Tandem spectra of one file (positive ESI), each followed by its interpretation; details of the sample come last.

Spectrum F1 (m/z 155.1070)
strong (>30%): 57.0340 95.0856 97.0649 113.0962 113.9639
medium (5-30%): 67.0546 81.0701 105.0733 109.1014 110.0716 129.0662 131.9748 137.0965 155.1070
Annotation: Ion C9H15O2+, likely [M+H]+ of C9H14O2; structure open. Likely class: Organooxygen compounds. RT = 3.1 min.
Peak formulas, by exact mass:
  155.1070 C9H15O2+ precursor
  137.0965 C9H13O+ (H2O lost)
  113.0962 C7H13O+ (C2H2O lost)
  109.1014 C8H13+ (CH2O2 lost)
  97.0649 C6H9O+ (C3H6O lost)
  95.0856 C7H11+ (C2H4O2 lost)
  81.0701 C6H9+ (C3H6O2 lost)
  67.0546 C5H7+ (C4H8O2 lost)
  57.0340 C3H5O+ (C6H10O lost)
Candidates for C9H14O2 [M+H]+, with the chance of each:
  non-3-ene-2,7-dione, CCC(=O)CCC=CC(C)=O, p=0.26
  4-methyloct-3-ene-2,6-dione, CCC(=O)CC(C)=CC(C)=O, p=0.15
  4-methyloct-4-ene-3,6-dione, CCC(=O)C=C(C)C(=O)CC, p=0.05
  not listed, p=0.54

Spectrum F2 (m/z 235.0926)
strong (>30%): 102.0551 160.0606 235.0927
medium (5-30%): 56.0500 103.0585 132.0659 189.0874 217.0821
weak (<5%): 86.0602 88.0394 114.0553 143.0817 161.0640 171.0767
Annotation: [M+H]+ of C8H14N2O6, probably Ethylenediaminetriacetic acid, O=C(O)CNCCN(CC(=O)O)CC(=O)O. Likely class: Carboxylic acids and derivatives. RT = 3.2 min.
Peak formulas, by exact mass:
  235.0927 C8H15N2O6+ precursor
  217.0821 C8H13N2O5+ (H2O lost)
  189.0874 C7H13N2O4+ (CH2O2 lost)
  160.0606 C6H10NO4+ (piece *CCN(CC(=O)O)CC(=O)O)
  132.0659 C5H10NO3+
  102.0551 C4H8NO2+ (piece *CCNCC(=O)O)
  56.0500 C3H6N+
Candidates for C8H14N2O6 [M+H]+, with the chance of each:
  Ethylenediaminetriacetic acid, O=C(O)CNCCN(CC(=O)O)CC(=O)O, p=0.71
  not listed, p=0.29

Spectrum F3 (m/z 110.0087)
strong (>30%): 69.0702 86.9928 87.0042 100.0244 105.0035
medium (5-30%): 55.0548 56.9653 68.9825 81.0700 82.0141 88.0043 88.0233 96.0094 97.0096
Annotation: Probably not a sample metabolite as such: magnesium adduct ion, MgC3H4NO2+. A better scan would help confirm this. RT = 3.2 min

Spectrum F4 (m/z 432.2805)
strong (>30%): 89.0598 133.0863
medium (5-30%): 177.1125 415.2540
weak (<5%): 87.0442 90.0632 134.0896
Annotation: [M+NH4]+ of C18H38O10, probably Nonaethylene glycol, OCCOCCOCCOCCOCCOCCOCCOCCOCCO. Likely class: Organooxygen compounds. RT = 3.2 min.
Peak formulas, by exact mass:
  415.2540 C18H39O10+ (NH3 lost)
  177.1125 C8H17O4+ (piece *CCOCCOCCOCCO)
  133.0863 C6H13O3+ (piece *CCOCCOCCO)
  89.0598 C4H9O2+ (piece *CCOCCO)
  87.0442 C4H7O2+
Candidates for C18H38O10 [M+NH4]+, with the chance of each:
  Nonaethylene glycol, OCCOCCOCCOCCOCCOCCOCCOCCOCCO, p=0.88
  not listed, p=0.12

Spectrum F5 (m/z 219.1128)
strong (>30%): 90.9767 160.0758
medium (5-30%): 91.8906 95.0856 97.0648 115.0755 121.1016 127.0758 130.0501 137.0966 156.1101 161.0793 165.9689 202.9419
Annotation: [M+H]+ of C12H14N2O2; probably N-Acetylserotonin, CC(=O)NCCc1c[nH]c2ccc(O)cc12 or a near isomer. Likely class: Indoles and derivatives. RT = 3.3 min.
Peak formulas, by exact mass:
  160.0758 C10H10NO+ (C2H5NO lost)
  137.0966 C9H13O+ (C3H2N2O lost)
  127.0758 C7H11O2+ (C5H4N2 lost)
  121.1016 C9H13+ (C3H2N2O2 lost)
  115.0755 C6H11O2+
  97.0648 C6H9O+
  95.0856 C7H11+
Candidates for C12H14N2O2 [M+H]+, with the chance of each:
  N-Acetylserotonin, CC(=O)NCCc1c[nH]c2ccc(O)cc12, p=0.34
  not listed, p=0.66

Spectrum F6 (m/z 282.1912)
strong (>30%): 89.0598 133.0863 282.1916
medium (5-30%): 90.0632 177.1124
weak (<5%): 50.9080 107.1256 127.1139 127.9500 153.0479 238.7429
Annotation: [M+NH4]+ of C12H24O6, probably 18-Crown-6, C1COCCOCCOCCOCCOCCO1. Likely class: Organooxygen compounds. RT = 3.3 min.
Peak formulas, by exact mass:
  282.1916 C12H28NO6+ precursor
  177.1124 C8H17O4+
  133.0863 C6H13O3+
  89.0598 C4H9O2+
Candidates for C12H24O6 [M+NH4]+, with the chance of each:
  18-Crown-6, C1COCCOCCOCCOCCOCCO1, p=0.79
  not listed, p=0.21

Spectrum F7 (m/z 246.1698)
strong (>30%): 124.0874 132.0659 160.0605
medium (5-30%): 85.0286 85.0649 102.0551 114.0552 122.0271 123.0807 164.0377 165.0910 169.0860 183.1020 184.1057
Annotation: Best ion formula, uncertain: C12H24NO4+. A better scan would help confirm this. RT = 3.3 min.
Peak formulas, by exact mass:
  183.1020 C10H15O3+ (C2H9NO lost)
  169.0860 C9H13O3+ (C3H11NO lost)
  165.0910 C10H13O2+ (C2H11NO2 lost)
  160.0605 C6H10NO4+ (C6H14 lost)
  123.0807 C8H11O+
  85.0649 C5H9O+
  85.0286 C4H5O2+

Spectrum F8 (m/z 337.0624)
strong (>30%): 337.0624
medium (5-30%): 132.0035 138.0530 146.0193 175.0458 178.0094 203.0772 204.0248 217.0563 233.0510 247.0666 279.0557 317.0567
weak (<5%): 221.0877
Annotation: Precursor loses HF to 317.0567. RT = 3.4 min

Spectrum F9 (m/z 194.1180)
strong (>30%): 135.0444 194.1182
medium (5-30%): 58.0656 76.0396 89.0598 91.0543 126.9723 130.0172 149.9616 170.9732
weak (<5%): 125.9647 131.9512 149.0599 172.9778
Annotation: Best ion formula, uncertain: C11H16NO2+. RT = 3.4 min.
Peak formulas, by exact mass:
  194.1182 C11H16NO2+ precursor
  149.0599 C9H9O2+ (C2H7N lost)
  135.0444 C8H7O2+ (C3H9N lost)
  91.0543 C7H7+
  76.0396 C2H6NO2+
  58.0656 C3H8N+
Candidates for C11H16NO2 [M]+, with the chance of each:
  (3-carboxyphenyl)methyl-trimethylazanium, C[N+](C)(C)Cc1cccc(C(=O)O)c1, p=0.46
  (4-carboxyphenyl)methyl-trimethylazanium, C[N+](C)(C)Cc1ccc(C(=O)O)cc1, p=0.05
  not listed, p=0.49

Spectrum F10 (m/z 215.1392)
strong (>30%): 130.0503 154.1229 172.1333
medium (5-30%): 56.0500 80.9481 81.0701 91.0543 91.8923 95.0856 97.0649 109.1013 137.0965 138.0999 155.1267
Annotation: [M+H]+ of C10H18N2O3, probably Dethiobiotin, CC1NC(=O)NC1CCCCCC(=O)O. RT = 3.4 min.
Peak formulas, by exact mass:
  172.1333 C9H18NO2+ (HNCO lost)
  154.1229 C9H16NO+ (CH3NO2 lost)
  137.0965 C9H13O+ (CH6N2O2 lost)
  130.0503 C5H8NO3+ (C5H11N lost)
  109.1013 C8H13+
  97.0649 C6H9O+
  95.0856 C7H11+
  91.0543 C7H7+
  81.0701 C6H9+
  56.0500 C3H6N+
Candidates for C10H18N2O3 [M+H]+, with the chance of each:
  Dethiobiotin, CC1NC(=O)NC1CCCCCC(=O)O, p=0.71
  not listed, p=0.29

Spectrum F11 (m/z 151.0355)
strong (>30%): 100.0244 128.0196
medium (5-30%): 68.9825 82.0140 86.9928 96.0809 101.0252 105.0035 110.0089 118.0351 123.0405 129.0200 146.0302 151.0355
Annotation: Probably not a sample metabolite as such: magnesium adduct ion, MgC5H7N2O2+. RT = 3.5 min

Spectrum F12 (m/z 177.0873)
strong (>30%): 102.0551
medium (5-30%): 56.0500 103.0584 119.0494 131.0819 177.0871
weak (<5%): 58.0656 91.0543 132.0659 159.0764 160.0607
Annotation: [M+H]+ of C6H12N2O4, probably Ethylenediaminediacetic acid, O=C(O)CNCCNCC(=O)O. Likely class: Carboxylic acids and derivatives. RT = 3.5 min.
Peak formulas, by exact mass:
  177.0871 C6H13N2O4+ precursor
  159.0764 C6H11N2O3+ (H2O lost)
  131.0819 C5H11N2O2+ (CH2O2 lost)
  102.0551 C4H8NO2+ (piece *CCNCC(=O)O)
  56.0500 C3H6N+
Candidates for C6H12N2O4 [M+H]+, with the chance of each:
  Ethylenediaminediacetic acid, O=C(O)CNCCNCC(=O)O, p=0.72
  2-[2-aminoethyl(carboxymethyl)amino]acetic acid, NCCN(CC(=O)O)CC(=O)O, p=0.11
  not listed, p=0.17

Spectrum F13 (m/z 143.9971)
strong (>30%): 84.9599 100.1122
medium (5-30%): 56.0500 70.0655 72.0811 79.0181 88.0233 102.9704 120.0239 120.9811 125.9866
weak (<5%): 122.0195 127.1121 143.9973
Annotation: Low-mass fragments fit 79.0181 C5H3O+. RT = 3.6 min

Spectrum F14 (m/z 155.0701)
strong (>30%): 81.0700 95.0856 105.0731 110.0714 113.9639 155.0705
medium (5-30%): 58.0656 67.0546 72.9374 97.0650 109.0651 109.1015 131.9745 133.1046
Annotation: Best ion formula, uncertain: C8H11O3+. RT = 3.6 min

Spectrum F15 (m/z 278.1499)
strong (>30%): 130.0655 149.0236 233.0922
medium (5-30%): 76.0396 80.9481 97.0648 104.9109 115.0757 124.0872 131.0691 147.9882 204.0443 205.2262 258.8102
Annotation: Ion C14H20N3O3+, likely [M+NH4]+ of C14H16N2O3; structure open. RT = 3.7 min.
Peak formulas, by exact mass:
  233.0922 C12H13N2O3+ (C2H7N lost)
  149.0236 C8H5O3+
  130.0655 C9H8N+
  124.0872 C6H10N3+
  115.0757 C6H11O2+
  97.0648 C6H9O+
  76.0396 C2H6NO2+
Candidates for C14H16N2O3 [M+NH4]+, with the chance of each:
  ethyl 2-[[2-(1H-indol-3-yl)acetyl]amino]acetate, CCOC(=O)CNC(=O)Cc1c[nH]c2ccccc12, p=0.18
  not listed, p=0.82

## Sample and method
Sample origin: Rattus norvegicus
Instrument: Q Exactive
This injection: sex: male
Title: Nicotine Feeding Response Metabolomics
